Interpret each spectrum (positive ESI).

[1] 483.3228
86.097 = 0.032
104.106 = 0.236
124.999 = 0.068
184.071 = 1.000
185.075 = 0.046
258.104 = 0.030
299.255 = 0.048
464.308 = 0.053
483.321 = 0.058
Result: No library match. Candidate ion formulas, none certain: C26H47N2O4S+ (score 0.39, explains 100%). Small ions: 104.106 C5H14NO+. Commonly read as 104.106 (choline), though other structures fit. RT 5.9 min.

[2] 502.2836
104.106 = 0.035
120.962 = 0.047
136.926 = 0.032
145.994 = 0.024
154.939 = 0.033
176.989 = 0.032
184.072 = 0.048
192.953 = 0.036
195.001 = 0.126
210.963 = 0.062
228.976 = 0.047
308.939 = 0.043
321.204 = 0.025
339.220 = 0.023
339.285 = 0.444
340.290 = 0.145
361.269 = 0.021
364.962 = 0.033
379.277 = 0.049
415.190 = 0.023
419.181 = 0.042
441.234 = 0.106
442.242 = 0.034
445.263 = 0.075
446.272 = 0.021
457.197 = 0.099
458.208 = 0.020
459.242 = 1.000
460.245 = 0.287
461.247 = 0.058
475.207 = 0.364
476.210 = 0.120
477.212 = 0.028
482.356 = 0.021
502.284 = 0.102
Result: Tentative composition C23H46NNaO7P+. This scan alone may not settle the call. RT 6.3 min.
Peaks:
- 441.234 C21H39NaO6P+ (loss of C2H7NO)
- 445.263 C21H43NaO6P+ (loss of C2H3NO)
- 459.242 C21H41NaO7P+ (loss of C2H5N)
- 502.284 C23H46NNaO7P+ precursor

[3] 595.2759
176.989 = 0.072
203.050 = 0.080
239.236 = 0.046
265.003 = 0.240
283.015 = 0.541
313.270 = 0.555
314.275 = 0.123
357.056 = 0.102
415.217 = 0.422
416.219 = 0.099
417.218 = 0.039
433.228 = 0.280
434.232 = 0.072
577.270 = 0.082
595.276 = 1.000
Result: Likely the lipid LPI 16:0 (C25H49O12P, [M+Na]+). RT 6.0 min.

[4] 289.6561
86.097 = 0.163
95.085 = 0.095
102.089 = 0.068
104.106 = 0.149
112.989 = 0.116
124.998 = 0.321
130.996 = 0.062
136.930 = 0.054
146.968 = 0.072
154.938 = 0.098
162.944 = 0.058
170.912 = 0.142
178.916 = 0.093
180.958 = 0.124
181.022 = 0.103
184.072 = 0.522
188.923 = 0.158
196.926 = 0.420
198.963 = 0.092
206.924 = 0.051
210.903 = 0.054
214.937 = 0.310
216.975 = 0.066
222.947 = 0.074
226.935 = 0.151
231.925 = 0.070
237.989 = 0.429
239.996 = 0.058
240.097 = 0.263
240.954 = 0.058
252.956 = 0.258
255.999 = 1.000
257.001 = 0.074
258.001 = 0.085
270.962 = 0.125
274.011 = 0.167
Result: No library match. No formula scored well. Small ions: 86.097 C5H12N+. RT 6.3 min.

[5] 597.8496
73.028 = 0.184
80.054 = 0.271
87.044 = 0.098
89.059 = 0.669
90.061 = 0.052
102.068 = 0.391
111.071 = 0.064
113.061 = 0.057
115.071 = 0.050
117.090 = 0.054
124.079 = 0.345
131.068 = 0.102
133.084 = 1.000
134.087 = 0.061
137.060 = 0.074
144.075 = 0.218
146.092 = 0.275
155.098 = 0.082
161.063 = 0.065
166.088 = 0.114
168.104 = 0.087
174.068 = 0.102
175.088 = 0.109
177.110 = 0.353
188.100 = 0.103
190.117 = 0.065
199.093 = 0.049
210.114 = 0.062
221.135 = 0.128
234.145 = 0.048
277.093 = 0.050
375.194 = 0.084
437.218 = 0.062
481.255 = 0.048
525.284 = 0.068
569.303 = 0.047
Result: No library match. No formula scored well. Small ions: 113.061 C6H9O2+, 89.059 C4H9O2+, 87.044 C4H7O2+, 73.028 C3H5O2+. Commonly read as 89.059 (polyethylene glycol unit), though other structures fit. RT 5.0 min.

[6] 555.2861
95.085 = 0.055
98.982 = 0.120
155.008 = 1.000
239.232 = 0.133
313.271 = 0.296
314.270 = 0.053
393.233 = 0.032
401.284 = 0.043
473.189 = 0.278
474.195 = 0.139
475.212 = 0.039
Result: Tentative composition C25H48O11P+. Some main peaks are unassigned, so the spectrum may be mixed. RT 6.0 min.

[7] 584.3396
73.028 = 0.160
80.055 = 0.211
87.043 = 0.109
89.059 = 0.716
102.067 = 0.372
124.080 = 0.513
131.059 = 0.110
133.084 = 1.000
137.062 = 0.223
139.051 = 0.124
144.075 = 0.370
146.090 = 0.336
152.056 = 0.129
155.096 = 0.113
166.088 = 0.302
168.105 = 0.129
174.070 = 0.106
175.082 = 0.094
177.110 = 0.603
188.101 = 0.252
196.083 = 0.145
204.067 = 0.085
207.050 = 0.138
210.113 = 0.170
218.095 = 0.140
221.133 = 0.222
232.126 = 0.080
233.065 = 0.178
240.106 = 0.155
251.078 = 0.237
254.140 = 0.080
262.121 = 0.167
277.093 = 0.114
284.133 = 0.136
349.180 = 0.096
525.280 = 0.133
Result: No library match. No formula scored well. Small ions: 89.059 C4H9O2+, 87.043 C4H7O2+, 73.028 C3H5O2+. Commonly read as 89.059 (polyethylene glycol unit), though other structures fit. RT 5.0 min.

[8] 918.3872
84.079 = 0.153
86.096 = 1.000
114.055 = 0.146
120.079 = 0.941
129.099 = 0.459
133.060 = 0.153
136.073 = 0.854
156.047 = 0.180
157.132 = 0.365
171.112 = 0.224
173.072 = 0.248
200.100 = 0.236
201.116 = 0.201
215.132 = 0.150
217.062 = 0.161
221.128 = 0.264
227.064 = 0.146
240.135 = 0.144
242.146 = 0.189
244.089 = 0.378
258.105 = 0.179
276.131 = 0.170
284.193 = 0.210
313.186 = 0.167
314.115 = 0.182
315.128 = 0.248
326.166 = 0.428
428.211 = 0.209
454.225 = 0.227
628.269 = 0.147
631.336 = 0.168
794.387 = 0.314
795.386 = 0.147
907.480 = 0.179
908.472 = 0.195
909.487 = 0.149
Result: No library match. No formula scored well. Small ions: 86.096 C5H12N+, 84.079 C5H10N+. Commonly read as 86.096 (leucine or isoleucine immonium), 84.079 (lysine or pipecolate immonium), though other structures fit. RT 5.2 min.

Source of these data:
Source: Homo sapiens
Instrument: impact
Study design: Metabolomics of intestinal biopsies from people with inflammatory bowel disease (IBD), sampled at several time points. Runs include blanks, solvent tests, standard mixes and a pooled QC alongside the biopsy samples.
Material: intestinal biopsy
Clinical group: inflammatory bowel disease
